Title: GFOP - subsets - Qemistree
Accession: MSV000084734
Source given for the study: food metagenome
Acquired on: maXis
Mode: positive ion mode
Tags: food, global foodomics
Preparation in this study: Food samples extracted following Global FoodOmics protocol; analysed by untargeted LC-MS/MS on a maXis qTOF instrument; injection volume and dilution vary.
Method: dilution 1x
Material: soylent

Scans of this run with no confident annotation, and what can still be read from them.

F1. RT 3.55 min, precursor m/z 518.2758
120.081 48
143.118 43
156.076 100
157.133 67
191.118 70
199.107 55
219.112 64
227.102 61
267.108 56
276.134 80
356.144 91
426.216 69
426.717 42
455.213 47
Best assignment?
No formula scored well. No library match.

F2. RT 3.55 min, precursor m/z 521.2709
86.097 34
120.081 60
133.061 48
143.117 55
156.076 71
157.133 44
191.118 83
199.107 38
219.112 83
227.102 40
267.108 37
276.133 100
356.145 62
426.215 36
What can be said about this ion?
Small ions: 86.097 C5H12N+. Possible markers: 86.097 (leucine or isoleucine immonium). No formula scored well. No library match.

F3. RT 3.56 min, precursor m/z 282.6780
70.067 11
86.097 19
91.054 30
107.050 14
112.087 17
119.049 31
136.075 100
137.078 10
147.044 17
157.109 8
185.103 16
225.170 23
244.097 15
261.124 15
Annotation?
Small ions: 70.067 C4H8N+. No formula scored well. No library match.

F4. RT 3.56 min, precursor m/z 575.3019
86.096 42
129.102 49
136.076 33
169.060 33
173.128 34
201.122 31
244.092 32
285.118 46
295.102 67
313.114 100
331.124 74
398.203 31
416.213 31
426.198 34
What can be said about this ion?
Small ions: 86.096 C5H12N+. No formula scored well. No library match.

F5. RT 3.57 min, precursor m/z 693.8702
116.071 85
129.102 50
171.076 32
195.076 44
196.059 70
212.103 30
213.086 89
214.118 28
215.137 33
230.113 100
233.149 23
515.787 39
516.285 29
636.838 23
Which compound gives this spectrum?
Small ions: 116.071 C5H10NO2+. No formula scored well. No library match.

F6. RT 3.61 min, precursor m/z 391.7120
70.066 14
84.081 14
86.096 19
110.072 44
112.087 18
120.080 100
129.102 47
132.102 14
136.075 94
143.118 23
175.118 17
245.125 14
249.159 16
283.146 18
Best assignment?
Small ions: 86.096 C5H12N+, 84.081 C5H10N+, 70.066 C4H8N+. Possible markers: 86.096 (leucine or isoleucine immonium). No formula scored well. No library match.

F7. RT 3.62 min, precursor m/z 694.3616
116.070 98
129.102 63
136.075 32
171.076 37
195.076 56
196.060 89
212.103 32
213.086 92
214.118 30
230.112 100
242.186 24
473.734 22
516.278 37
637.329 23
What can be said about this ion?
Small ions: 116.070 C5H10NO2+. No formula scored well. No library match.

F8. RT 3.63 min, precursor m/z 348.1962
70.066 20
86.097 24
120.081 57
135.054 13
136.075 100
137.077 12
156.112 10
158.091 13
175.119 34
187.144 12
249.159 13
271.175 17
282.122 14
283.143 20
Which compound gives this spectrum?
Small ions: 86.097 C5H12N+, 70.066 C4H8N+. Possible markers: 86.097 (leucine or isoleucine immonium), 70.066 (proline immonium). Formula candidates: C15H30N3O4S+ (86% of fragment height). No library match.

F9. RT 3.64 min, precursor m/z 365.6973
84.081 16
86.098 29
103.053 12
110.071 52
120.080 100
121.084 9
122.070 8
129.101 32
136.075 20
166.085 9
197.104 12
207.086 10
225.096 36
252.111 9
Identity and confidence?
Small ions: 86.098 C5H12N+, 84.081 C5H10N+. Possible markers: 86.098 (leucine or isoleucine immonium), 84.081 (lysine or pipecolate immonium). No formula scored well. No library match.

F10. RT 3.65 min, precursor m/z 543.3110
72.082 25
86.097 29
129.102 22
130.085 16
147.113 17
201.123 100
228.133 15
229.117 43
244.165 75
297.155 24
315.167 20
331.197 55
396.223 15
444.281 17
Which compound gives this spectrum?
Small ions: 86.097 C5H12N+, 72.082 C4H10N+. Possible markers: 86.097 (leucine or isoleucine immonium). No formula scored well. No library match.

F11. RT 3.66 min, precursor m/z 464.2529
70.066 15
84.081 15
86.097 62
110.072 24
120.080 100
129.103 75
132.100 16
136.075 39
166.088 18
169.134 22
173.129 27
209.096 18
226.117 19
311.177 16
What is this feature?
Small ions: 86.097 C5H12N+, 84.081 C5H10N+, 70.066 C4H8N+. Possible markers: 86.097 (leucine or isoleucine immonium), 84.081 (lysine or pipecolate immonium). Formula candidates: C27H34N3O4+ (96% of fragment height). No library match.

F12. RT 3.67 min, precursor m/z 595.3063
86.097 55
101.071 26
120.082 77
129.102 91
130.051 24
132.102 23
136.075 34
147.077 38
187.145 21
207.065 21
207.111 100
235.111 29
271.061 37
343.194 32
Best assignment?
Small ions: 101.071 C4H9N2O+, 86.097 C5H12N+. Possible markers: 86.097 (leucine or isoleucine immonium). No formula scored well. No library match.

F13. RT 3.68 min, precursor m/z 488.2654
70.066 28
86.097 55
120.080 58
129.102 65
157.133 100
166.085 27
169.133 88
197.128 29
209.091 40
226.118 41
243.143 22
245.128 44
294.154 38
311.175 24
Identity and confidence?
Small ions: 86.097 C5H12N+, 70.066 C4H8N+. Possible markers: 86.097 (leucine or isoleucine immonium), 70.066 (proline immonium). No formula scored well. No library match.

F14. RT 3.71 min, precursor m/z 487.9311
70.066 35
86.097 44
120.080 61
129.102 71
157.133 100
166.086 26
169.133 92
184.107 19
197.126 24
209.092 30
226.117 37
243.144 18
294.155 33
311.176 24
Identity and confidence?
Small ions: 86.097 C5H12N+, 70.066 C4H8N+. Possible markers: 86.097 (leucine or isoleucine immonium), 70.066 (proline immonium). No formula scored well. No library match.

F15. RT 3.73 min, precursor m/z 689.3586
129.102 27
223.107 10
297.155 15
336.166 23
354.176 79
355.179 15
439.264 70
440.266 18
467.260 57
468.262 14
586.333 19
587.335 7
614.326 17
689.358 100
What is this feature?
Losses from the precursor: C2H5NO2 to 614.326. Formula candidates: C43H49N2O6+ (97% of fragment height). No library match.

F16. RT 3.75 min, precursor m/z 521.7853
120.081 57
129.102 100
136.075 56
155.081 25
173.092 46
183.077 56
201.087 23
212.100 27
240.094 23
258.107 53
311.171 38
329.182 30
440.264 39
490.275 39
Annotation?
No formula scored well. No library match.

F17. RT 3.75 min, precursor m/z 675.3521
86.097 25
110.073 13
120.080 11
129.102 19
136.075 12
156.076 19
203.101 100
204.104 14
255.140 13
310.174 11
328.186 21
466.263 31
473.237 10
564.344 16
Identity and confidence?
Small ions: 86.097 C5H12N+. Possible markers: 86.097 (leucine or isoleucine immonium). No formula scored well. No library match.

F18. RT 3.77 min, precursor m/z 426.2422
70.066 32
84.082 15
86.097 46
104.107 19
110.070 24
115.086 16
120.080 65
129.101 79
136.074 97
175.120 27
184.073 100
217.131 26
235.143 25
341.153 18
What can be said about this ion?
Small ions: 115.086 C5H11N2O+, 104.107 C5H14NO+, 86.097 C5H12N+, 84.082 C5H10N+, 70.066 C4H8N+. Possible markers: 104.107 (choline), 84.082 (lysine or pipecolate immonium), 70.066 (proline immonium). Formula candidates: C21H36N3O4S+ (97% of fragment height). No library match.

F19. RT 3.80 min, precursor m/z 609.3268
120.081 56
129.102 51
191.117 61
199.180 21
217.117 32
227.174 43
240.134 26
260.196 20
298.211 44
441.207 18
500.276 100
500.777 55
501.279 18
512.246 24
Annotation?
No formula scored well. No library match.

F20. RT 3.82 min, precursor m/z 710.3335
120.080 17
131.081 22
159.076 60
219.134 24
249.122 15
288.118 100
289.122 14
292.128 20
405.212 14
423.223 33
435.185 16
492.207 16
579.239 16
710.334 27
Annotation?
Formula candidates: C30H52N3O16+ (100% of fragment height). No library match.

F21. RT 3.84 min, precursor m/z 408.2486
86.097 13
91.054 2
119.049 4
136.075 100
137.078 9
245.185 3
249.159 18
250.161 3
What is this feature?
[M+H]+ of C21H33N3O5; a weak lead is Tyr-Leu-Ile, CCC(C)C(NC(=O)C(CC(C)C)NC(=O)C(N)Cc1ccc(O)cc1)C(=O)O or something close to it. Confidence 0.52.
Peak formulas, by exact mass: 86.097: C5H12N+; 136.075: C8H10NO+; 249.159: C14H21N2O2+
Candidates for C21H33N3O5 [M+H]+, with the chance of each: Tyr-Leu-Leu, CC(C)CC(NC(=O)C(CC(C)C)NC(=O)C(N)Cc1ccc(O)cc1)C(=O)O (4%); Tyr-Leu-Ile, CCC(C)C(NC(=O)C(CC(C)C)NC(=O)C(N)Cc1ccc(O)cc1)C(=O)O (4%); Neurotensin 11-13, CCC(C)C(NC(=O)C(N)Cc1ccc(O)cc1)C(=O)NC(CC(C)C)C(=O)O (3%); Leu-Tyr-Ile, CCC(C)C(NC(=O)C(Cc1ccc(O)cc1)NC(=O)C(N)CC(C)C)C(=O)O (3%); none of these (86%)

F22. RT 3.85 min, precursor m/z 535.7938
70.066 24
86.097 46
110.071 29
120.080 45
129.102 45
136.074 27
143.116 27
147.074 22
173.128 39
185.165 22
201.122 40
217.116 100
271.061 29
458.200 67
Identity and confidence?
Small ions: 86.097 C5H12N+, 70.066 C4H8N+. Possible markers: 86.097 (leucine or isoleucine immonium), 70.066 (proline immonium). No formula scored well. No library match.

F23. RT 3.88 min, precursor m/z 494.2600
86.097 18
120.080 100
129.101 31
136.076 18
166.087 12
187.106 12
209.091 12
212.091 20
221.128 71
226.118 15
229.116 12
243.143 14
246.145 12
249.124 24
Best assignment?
Small ions: 86.097 C5H12N+. Possible markers: 86.097 (leucine or isoleucine immonium). No formula scored well. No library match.

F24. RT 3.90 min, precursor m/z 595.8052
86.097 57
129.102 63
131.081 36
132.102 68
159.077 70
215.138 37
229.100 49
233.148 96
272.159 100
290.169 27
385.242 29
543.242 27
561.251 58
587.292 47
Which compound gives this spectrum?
Small ions: 86.097 C5H12N+. Possible markers: 86.097 (leucine or isoleucine immonium). No formula scored well. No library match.

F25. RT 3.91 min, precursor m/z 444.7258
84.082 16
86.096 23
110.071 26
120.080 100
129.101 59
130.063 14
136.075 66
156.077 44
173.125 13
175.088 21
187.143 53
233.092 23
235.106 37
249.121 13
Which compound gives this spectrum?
Small ions: 86.096 C5H12N+, 84.082 C5H10N+. Possible markers: 86.096 (leucine or isoleucine immonium), 84.082 (lysine or pipecolate immonium). No formula scored well. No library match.

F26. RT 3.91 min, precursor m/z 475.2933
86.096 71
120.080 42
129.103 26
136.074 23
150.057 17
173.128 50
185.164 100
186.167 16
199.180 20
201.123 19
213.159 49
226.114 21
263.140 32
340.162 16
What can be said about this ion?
Small ions: 86.096 C5H12N+. Possible markers: 86.096 (leucine or isoleucine immonium). No formula scored well. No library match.

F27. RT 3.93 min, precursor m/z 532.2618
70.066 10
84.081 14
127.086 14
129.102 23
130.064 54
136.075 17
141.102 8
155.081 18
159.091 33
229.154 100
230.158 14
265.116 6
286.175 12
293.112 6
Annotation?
Small ions: 84.081 C5H10N+, 70.066 C4H8N+. No formula scored well. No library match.

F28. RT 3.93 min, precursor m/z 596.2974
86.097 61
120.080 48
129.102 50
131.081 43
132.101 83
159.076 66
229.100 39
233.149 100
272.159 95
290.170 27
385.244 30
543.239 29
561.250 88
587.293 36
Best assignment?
Small ions: 86.097 C5H12N+. Possible markers: 86.097 (leucine or isoleucine immonium). No formula scored well. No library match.

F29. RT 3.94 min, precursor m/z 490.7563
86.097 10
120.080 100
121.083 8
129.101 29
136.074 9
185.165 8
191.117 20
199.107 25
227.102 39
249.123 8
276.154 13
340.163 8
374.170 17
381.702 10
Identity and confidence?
Small ions: 86.097 C5H12N+. No formula scored well. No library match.
